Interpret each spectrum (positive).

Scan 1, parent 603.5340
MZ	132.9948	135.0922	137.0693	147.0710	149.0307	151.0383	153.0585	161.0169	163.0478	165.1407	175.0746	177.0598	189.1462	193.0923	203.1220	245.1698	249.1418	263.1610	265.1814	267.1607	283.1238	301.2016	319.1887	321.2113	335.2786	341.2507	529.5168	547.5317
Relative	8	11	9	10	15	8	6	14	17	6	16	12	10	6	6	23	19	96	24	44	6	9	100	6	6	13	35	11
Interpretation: The ion is C39H71O4+. A better scan would help confirm this. Elutes at 17.1 min.

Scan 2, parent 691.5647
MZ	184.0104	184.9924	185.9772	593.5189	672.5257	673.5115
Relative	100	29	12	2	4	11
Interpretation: Likely inorganic or metal-containing ion. A better scan would help confirm this. Elutes at 17.2 min.

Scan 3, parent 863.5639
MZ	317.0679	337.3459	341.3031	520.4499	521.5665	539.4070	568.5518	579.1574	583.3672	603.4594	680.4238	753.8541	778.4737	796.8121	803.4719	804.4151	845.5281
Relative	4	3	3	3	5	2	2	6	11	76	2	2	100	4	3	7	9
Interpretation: Tentative composition C45H84O13P+. A better scan would help confirm this. Elutes at 17.2 min.

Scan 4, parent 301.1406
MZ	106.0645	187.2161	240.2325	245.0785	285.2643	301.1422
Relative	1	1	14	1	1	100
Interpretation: Tentative composition C16H22NaO4+. Elutes at 17.3 min.

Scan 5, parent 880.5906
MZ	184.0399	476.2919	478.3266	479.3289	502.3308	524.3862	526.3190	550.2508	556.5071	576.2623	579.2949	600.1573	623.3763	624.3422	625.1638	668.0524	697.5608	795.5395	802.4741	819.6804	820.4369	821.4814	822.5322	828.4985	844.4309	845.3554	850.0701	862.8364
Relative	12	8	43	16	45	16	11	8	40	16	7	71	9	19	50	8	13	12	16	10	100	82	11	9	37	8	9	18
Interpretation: Tentative composition C45H87NO13P+. A better scan would help confirm this. Much of the strong signal is not assigned to this ion. Elutes at 17.3 min.

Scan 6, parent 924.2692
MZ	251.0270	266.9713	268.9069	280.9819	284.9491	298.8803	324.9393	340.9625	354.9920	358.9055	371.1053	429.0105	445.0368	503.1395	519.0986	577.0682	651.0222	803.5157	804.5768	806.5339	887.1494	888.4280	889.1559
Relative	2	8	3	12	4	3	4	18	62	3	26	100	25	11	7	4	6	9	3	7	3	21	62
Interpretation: Likely siloxane background ion. A better scan would help confirm this. Elutes at 17.4 min.

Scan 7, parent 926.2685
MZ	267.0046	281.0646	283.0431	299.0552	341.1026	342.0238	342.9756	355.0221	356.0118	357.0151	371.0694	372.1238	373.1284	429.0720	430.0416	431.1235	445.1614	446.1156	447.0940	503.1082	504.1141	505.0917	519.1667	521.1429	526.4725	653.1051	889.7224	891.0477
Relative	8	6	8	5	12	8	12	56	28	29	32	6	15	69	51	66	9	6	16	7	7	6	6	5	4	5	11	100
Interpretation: Likely siloxane background ion. A better scan would help confirm this. Elutes at 17.5 min.

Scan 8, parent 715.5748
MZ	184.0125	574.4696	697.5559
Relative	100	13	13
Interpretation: Likely the lipid SM 35:2;O2 (C40H79N2O6P, [M+H]+). A better scan would help confirm this. Elutes at 17.6 min.

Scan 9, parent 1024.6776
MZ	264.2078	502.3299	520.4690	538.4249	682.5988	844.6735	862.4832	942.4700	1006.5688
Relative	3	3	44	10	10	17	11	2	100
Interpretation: Tentative composition C52H98NO18+. A better scan would help confirm this. Much of the strong signal is not assigned to this ion. Elutes at 17.8 min.

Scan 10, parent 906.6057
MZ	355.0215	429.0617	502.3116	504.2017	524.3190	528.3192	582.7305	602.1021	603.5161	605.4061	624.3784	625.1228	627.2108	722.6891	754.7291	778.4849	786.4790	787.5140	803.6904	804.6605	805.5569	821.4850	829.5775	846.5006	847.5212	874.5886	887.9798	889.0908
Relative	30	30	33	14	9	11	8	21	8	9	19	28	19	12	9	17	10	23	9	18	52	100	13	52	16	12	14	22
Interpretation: Tentative composition C47H89NO13P+. Another ion of the same compound would help confirm this. Elutes at 17.8 min.

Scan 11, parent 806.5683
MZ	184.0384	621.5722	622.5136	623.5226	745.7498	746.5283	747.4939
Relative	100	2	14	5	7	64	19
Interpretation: Tentative composition C46H81NO8P+. Elutes at 17.9 min.

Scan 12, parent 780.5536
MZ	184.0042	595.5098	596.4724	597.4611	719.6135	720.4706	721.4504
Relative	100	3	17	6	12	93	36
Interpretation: Tentative composition C44H79NO8P+. A better scan would help confirm this. Elutes at 17.9 min.

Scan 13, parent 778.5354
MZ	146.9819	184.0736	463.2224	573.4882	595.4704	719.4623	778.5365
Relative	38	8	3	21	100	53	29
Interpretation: Tentative composition C42H78NNaO8P+. Class: Glycerophospholipids. Elutes at 17.9 min.
Peaks: 778.5365 = C42H78NNaO8P+ (precursor); 719.4623 = C39H69NaO8P+; 146.9819 = C2H5NaO4P+

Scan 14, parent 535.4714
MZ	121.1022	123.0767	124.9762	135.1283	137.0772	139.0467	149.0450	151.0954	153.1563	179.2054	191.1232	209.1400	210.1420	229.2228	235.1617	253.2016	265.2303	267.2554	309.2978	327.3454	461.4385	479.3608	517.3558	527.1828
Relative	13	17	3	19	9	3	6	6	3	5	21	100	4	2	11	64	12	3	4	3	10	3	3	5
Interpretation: The ion is C34H63O4+. A better scan would help confirm this. Much of the strong signal is not assigned to this ion. Elutes at 18.1 min.

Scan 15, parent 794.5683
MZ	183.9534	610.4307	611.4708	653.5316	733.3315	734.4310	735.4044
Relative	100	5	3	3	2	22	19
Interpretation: Tentative composition C45H81NO8P+. Much of the strong signal is not assigned to this ion. Elutes at 18.1 min.

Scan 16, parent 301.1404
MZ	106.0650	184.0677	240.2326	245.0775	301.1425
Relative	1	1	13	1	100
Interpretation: Tentative composition C16H22NaO4+. Elutes at 18.2 min.

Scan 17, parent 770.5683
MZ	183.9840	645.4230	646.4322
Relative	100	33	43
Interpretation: Tentative composition C43H81NO8P+. A better scan would help confirm this. Much of the strong signal is not assigned to this ion. Elutes at 18.2 min.

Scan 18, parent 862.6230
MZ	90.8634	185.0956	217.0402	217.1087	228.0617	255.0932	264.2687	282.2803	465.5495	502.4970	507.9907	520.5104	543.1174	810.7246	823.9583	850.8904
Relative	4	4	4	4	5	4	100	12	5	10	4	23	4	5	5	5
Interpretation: A weak lead: Hex2Cer 34:1;O2, C46H87NO13, [M+H]+. A better scan would help confirm this. Elutes at 18.3 min.
Peaks: 520.5104 = C34H66NO2+; 502.4970 = C34H64NO+; 282.2803 = C18H36NO+; 264.2687 = C18H34N+

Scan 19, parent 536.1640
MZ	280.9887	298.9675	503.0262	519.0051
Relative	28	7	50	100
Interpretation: Likely siloxane background ion. A better scan would help confirm this. Elutes at 18.5 min.

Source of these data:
Mass spectrometer: LTQ Velos ETD
Sample: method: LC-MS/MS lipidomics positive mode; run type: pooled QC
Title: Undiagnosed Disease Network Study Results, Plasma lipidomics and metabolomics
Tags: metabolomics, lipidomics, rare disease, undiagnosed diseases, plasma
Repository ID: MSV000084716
